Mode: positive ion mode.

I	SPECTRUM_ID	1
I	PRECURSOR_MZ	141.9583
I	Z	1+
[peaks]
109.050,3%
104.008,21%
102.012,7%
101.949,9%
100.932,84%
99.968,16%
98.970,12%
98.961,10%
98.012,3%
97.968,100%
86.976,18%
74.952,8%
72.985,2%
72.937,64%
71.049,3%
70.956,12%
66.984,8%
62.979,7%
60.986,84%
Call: Likely inorganic or metal-containing ion. Elutes at 6.1 min.

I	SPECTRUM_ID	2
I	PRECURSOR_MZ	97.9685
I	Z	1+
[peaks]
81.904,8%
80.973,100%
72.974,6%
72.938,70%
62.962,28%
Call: Likely inorganic or metal-containing ion. This scan alone may not settle the call. Elutes at 6.1 min.

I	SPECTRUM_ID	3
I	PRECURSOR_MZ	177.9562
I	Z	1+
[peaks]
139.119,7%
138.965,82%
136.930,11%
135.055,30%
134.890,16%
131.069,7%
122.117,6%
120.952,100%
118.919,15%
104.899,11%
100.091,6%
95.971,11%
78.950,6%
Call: Likely inorganic or metal-containing ion. Elutes at 6.2 min.

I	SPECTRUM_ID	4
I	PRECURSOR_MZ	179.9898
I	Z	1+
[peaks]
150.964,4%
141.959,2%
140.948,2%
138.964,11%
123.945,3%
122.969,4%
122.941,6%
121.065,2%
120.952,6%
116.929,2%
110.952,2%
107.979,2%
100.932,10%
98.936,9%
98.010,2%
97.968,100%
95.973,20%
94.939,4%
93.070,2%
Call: Likely inorganic or metal-containing ion. Elutes at 6.2 min.

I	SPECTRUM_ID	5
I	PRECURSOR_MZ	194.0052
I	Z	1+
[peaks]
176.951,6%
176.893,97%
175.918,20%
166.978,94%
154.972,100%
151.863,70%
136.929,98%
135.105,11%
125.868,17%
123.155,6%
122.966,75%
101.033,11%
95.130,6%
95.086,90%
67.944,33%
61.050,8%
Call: Likely inorganic or metal-containing ion. Elutes at 6.1 min.

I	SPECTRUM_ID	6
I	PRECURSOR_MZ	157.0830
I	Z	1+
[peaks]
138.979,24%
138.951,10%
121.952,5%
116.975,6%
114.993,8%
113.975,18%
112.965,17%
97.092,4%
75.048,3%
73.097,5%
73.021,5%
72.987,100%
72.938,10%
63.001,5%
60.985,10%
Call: Likely inorganic or metal-containing ion. This scan alone may not settle the call. Elutes at 6.1 min.

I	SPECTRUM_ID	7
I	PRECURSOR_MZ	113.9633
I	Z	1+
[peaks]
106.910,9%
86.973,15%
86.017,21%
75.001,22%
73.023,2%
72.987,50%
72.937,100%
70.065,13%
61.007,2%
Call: Likely inorganic or metal-containing ion. This scan alone may not settle the call. Elutes at 6.2 min.

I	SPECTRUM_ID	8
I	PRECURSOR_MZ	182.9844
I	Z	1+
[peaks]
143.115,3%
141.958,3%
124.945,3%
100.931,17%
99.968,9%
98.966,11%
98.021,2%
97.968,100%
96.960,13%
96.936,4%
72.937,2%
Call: Likely inorganic or metal-containing ion. Elutes at 6.3 min.

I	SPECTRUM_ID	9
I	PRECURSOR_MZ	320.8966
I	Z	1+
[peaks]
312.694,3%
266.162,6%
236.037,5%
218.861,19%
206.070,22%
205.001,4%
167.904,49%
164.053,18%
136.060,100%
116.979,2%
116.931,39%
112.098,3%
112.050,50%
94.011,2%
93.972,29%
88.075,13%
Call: No annotation. Elutes at 6.0 min.

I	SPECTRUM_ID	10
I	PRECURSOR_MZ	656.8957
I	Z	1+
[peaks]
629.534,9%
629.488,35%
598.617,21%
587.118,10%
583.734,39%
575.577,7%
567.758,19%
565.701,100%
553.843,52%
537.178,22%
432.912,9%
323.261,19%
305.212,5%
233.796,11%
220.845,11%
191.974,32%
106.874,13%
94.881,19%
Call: Likely inorganic or metal-containing ion. Elutes at 6.0 min.

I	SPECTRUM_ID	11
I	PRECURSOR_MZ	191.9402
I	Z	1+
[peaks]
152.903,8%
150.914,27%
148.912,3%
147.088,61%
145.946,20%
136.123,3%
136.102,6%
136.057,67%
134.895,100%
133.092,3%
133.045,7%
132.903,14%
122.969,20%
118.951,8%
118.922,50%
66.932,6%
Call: Likely inorganic or metal-containing ion. Elutes at 5.9 min.

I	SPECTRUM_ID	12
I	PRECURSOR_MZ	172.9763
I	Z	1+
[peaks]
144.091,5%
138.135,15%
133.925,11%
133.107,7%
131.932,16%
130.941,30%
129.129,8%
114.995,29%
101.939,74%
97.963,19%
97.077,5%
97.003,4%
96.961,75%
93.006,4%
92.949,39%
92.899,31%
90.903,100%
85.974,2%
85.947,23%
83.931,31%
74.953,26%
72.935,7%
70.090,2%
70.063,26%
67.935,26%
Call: Likely inorganic or metal-containing ion. Elutes at 6.1 min.

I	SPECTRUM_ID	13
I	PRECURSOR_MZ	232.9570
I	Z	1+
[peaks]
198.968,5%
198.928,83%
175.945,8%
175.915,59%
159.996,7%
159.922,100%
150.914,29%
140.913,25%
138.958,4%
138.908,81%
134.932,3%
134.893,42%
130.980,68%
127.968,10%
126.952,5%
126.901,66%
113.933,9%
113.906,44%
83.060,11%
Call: Likely inorganic or metal-containing ion. Elutes at 5.9 min.

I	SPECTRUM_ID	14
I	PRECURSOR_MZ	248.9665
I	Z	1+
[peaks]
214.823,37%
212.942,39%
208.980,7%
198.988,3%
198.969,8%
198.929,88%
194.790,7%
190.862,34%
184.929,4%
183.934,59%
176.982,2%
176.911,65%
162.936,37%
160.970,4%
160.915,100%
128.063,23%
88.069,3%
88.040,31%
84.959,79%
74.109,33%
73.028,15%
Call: Likely inorganic or metal-containing ion. Elutes at 6.2 min.

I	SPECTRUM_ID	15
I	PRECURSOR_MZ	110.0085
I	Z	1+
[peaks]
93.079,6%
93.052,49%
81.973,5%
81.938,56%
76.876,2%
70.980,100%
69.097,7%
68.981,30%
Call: Likely inorganic or metal-containing ion. This scan alone may not settle the call. Elutes at 6.2 min.

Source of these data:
Source: Homo sapiens
Mass spectrometer: 6540 Q-TOF LC/MS
Time: 16 h
Material: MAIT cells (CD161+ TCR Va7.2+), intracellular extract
Treatment: IL-12/IL-18 plus anti-CD3/CD28
Project: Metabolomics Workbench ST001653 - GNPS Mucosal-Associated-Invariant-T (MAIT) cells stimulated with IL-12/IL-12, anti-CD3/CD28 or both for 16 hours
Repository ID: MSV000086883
